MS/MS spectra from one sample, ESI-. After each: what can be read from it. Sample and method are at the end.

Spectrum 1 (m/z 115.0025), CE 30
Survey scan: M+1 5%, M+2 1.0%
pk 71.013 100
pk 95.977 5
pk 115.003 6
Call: C4H3O4-; most likely C4H4O4 as [M-H]-. No structure assigned. A better scan would help confirm this. Confidence 0.79. Retention 9.4 min.
Candidates for C4H4O4 [M-H]-, with the chance of each: 31% Fumaric acid, O=C(O)C=CC(=O)O; 5% 2-oxooxetane-3-carboxylic acid, O=C(O)C1COC1=O; 3% 3-hydroxy-4-oxobut-2-enoic acid, O=CC(O)=CC(=O)O; 61% none of these
Annotated peaks: m/z 71.013 C3H3O2- (loss of CO2); m/z 115.003 precursor

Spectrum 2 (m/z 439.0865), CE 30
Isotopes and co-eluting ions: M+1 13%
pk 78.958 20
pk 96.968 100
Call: Best ion formula, uncertain: C12H24O15P-. Confidence 0.67. Retention 9.3 min.
Annotated peaks: m/z 78.958 O3P-; m/z 96.968 H2O4P-

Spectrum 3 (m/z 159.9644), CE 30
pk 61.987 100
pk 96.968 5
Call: Probably not a sample metabolite as such: salt cluster ion, H3NO7P-. A better scan would help confirm this. Confidence 0.95. Retention 9.3 min.

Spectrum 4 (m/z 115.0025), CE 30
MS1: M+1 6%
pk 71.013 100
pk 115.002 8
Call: C4H3O4-; most likely C4H4O4 as [M-H]-. No structure assigned. A better scan would help confirm this. Confidence 0.78. Retention 9.4 min.
Candidates for C4H4O4 [M-H]-, with the chance of each: 33% Fumaric acid, O=C(O)C=CC(=O)O; 3% 3-hydroxy-4-oxobut-2-enoic acid, O=CC(O)=CC(=O)O; 64% none of these
Annotated peaks: m/z 71.013 C3H3O2- (loss of CO2); m/z 115.002 precursor

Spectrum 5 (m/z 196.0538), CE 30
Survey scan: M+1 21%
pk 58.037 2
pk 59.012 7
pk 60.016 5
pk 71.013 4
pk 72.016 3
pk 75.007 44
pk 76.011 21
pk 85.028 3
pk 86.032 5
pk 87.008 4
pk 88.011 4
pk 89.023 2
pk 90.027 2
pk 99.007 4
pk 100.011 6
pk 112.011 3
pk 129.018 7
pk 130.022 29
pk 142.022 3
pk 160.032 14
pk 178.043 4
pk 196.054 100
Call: The ion is C6H11O7-. The selected precursor is its M+1 isotope peak. Retention 9.4 min.

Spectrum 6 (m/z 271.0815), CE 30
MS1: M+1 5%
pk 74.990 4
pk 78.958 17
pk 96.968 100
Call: Tentative formulas, best first: C6H16N4O6P- (84% of fragment height). Retention 9.4 min.

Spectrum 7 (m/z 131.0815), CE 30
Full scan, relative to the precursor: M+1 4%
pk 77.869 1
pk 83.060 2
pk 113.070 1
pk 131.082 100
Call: The ion is C5H11N2O2-. Confidence 1.00. Retention 9.4 min.
Annotated peaks: m/z 83.060 C4H7N2- (loss of CH4O2); m/z 113.070 C5H9N2O- (loss of H2O); m/z 131.082 precursor

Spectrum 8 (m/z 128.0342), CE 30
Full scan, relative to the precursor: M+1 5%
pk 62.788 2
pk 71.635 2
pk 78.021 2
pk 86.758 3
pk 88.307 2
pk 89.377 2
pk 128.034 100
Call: The ion is C5H6NO3-. A better scan would help confirm this. Retention 9.3 min.

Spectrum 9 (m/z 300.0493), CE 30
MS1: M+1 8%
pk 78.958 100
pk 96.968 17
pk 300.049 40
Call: Tentatively N-Acetyl-D-Glucosamine 6-Phosphate, CC(=O)NC1C(O)OC(COP(=O)(O)O)C(O)C1O (C8H16NO9P, [M-H]-). Likely class: Organooxygen compounds. Confidence 0.60. Retention 9.3 min.
Candidates for C8H16NO9P [M-H]-, with the chance of each: 60% N-Acetyl-D-Glucosamine 6-Phosphate, CC(=O)NC1C(O)OC(COP(=O)(O)O)C(O)C1O; 7% CC(=O)NC(C=O)C(O)C(O)C(O)COP(=O)(O)O; 33% none of these
Annotated peaks: m/z 78.958 O3P-; m/z 96.968 H2O4P-; m/z 300.049 precursor

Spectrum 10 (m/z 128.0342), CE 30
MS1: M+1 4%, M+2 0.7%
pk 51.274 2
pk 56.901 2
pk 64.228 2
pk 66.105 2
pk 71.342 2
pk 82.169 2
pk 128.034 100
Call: Best ion formula, uncertain: C5H6NO3-. A better scan would help confirm this. Retention 9.4 min.

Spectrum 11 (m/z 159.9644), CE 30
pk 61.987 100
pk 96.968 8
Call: Probably not a sample metabolite as such: salt cluster ion, H3NO7P-. Confidence 0.97. Retention 9.3 min.

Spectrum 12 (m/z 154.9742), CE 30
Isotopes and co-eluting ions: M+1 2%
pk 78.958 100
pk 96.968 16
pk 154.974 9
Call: Likely 2-Phosphoglycolic Acid, O=C(O)COP(=O)(O)O (C2H5O6P, [M-H]-). Confidence 0.82. Retention 9.3 min.
Candidates for C2H5O6P [M-H]-, with the chance of each: 82% 2-Phosphoglycolic Acid, O=C(O)COP(=O)(O)O; 18% none of these
Annotated peaks: m/z 78.958 O3P- metaphosphate; m/z 96.968 H2O4P- dihydrogen phosphate; m/z 154.974 precursor

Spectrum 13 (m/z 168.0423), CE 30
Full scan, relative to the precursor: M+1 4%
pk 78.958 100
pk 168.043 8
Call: C4H11NO4P-; most likely C4H12NO4P as [M-H]-. No structure assigned. A better scan would help confirm this. Confidence 0.86. Retention 9.3 min.
Candidates for C4H12NO4P [M-H]-, with the chance of each: 10% Demanyl phosphate, CN(C)CCOP(=O)(O)O; 5% 3-aminobutan-2-yl dihydrogen phosphate, CC(N)C(C)OP(=O)(O)O; 85% none of these
Annotated peaks: m/z 78.958 O3P- (loss of C4H11NO); m/z 168.043 precursor

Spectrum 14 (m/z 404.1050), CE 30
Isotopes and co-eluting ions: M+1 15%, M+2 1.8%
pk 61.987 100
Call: No annotation. Retention 9.4 min.

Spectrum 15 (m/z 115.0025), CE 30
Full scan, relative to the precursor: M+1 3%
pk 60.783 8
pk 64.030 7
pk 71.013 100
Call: C4H3O4-; most likely C4H4O4 as [M-H]-. No structure assigned. A better scan would help confirm this. Confidence 0.84. Retention 9.3 min.
Annotated peaks: m/z 71.013 C3H3O2- (loss of CO2)

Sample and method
Organism: Arabidopsis thaliana
Mass spectrometer: Thermo Q Exactive HF hybrid Orbitrap
Preparation in this study: Lyophilized tissue extracted with methanol/MTBE/water; lipids on CSH C18 positive mode, polar metabolites on BEH amide HILIC in positive and negative mode, Thermo Q Exactive HF.
Material: plant tissue
Method: HILIC amide, negative mode
Title: Arabidopsis Nit1 knockout metabolomics
